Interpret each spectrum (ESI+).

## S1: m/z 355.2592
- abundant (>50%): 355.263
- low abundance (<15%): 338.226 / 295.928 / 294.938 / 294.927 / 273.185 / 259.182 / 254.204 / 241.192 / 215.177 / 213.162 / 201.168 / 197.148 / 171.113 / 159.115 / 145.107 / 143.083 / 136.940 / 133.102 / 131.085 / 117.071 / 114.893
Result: By mass alone: 145.107 C5H13N4O+, 117.071 C9H9+. Retention 29 s.

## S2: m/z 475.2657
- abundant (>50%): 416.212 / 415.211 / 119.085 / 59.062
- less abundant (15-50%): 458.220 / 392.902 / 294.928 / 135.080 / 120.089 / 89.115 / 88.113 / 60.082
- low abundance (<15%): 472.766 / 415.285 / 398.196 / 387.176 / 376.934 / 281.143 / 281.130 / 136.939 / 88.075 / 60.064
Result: By mass alone: 119.085 C9H11+, 88.113 C5H14N+, 88.075 C4H10NO+, 60.082 C3H10N+, 59.062 C2H7N2+. Retention 33 s.

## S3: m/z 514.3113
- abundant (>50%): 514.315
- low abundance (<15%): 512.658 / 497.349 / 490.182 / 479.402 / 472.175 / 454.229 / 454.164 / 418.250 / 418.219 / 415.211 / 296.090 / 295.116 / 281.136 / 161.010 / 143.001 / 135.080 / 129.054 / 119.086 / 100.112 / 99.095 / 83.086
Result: By mass alone: 119.086 C9H11+, 100.112 C6H14N+, 83.086 C6H11+. Retention 38 s.

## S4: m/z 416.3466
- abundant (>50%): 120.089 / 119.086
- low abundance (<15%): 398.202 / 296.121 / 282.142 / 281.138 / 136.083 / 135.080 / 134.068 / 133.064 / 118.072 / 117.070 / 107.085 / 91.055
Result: Formula candidates: C22H46N3O4+ (score 0.38, explains 86%). By mass alone: 119.086 C9H11+. Retention 40 s.

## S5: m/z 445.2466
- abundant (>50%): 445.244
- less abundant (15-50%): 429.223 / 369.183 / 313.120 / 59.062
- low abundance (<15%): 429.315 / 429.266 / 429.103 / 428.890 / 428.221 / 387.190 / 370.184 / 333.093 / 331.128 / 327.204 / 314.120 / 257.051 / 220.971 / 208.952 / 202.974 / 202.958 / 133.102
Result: Losses from the precursor: NH3 to 428.221. By mass alone: 133.102 C10H13+. Retention 48 s.

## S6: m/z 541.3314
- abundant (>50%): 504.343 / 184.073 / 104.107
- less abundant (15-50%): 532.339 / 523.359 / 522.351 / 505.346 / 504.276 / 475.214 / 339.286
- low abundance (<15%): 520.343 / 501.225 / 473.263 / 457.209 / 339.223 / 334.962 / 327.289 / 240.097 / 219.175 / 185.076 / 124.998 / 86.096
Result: By mass alone: 104.107 C5H14NO+, 86.096 C5H12N+. Possible markers: 104.107 (choline). Retention 109 s.

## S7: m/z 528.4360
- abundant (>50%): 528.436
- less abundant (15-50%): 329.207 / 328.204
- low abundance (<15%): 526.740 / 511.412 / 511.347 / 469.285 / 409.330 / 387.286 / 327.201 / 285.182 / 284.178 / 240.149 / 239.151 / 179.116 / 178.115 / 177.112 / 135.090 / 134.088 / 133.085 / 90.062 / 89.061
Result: Losses from the precursor: NH3 to 511.412. By mass alone: 89.061 C4H9O2+. Possible markers: 89.061 (polyethylene glycol unit). Retention 121 s.

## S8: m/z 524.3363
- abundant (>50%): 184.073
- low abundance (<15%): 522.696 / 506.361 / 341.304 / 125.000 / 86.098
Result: Likely formula C25H50NO8P ([M+H]+, ion C25H51NO8P+). Confidence 0.81. Retention 135 s.
Peak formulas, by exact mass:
  m/z 125.000 C2H6O4P+
  m/z 184.073 C5H15NO4P+

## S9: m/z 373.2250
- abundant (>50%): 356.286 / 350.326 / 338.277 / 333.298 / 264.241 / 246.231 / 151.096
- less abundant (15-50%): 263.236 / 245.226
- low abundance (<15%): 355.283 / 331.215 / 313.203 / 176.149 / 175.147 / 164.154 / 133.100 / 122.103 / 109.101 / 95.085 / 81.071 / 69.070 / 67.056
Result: Losses from the precursor: C2H2O to 331.215, C2H4O2 to 313.203. By mass alone: 81.071 C6H9+, 69.070 C5H9+. Retention 137 s.

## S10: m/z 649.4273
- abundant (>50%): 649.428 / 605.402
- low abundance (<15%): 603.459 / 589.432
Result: Likely formula C32H66O10 ([M+K]+, ion C32H66KO10+). Another ion of the same compound would help confirm this. Confidence 0.76. Retention 143 s.
Peak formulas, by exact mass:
  m/z 605.402 C30H62KO9+ (loss of C2H4O)
  m/z 649.428 C32H66KO10+ precursor

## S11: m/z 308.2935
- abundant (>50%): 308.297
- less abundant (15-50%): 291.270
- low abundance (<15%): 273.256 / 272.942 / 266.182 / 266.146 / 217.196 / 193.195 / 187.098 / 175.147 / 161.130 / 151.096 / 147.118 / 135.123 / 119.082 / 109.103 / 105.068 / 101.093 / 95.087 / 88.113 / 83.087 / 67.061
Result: Ion formula probably C20H38NO+. Retention 180 s.

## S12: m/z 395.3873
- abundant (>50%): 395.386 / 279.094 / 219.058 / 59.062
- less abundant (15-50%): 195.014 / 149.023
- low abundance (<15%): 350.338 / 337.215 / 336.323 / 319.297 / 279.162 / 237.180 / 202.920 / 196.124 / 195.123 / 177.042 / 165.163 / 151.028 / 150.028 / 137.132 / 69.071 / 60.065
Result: By mass alone: 69.071 C5H9+. Retention 229 s.

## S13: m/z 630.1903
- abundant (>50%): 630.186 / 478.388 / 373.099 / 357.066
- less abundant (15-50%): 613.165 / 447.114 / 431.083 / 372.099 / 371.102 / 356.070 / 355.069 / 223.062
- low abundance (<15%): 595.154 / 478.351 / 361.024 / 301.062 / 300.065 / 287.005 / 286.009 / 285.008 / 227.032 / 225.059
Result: Losses from the precursor: NH3 to 613.165, H2O + NH3 to 595.154. Retention 240 s.

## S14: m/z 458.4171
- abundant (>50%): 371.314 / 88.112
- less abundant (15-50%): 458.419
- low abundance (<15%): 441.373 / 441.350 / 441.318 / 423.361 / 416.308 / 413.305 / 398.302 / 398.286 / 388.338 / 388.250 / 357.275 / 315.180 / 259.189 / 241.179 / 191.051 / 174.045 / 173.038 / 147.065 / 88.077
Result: Ion formula probably C27H56NO4+. Class: Fatty Acyls. Confidence 0.81. Retention 255 s.
Peak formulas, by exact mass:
  m/z 147.065 C6H11O4+
  m/z 241.179 C14H25O3+
  m/z 259.189 C14H27O4+
  m/z 371.314 C22H43O4+ (loss of C5H13N)
  m/z 458.419 C27H56NO4+ precursor

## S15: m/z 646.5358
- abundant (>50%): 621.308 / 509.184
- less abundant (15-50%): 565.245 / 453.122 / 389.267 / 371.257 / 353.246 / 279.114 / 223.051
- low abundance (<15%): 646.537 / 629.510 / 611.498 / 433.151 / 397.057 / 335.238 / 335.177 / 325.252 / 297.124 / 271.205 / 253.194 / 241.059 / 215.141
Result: Likely formula C40H68O5 ([M+NH4]+, ion C40H72NO5+). Much of the strong signal is not assigned to this ion. Retention 293 s.

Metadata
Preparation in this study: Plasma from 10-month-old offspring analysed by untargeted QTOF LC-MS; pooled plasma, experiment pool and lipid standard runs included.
Run type: pooled QC
Dataset: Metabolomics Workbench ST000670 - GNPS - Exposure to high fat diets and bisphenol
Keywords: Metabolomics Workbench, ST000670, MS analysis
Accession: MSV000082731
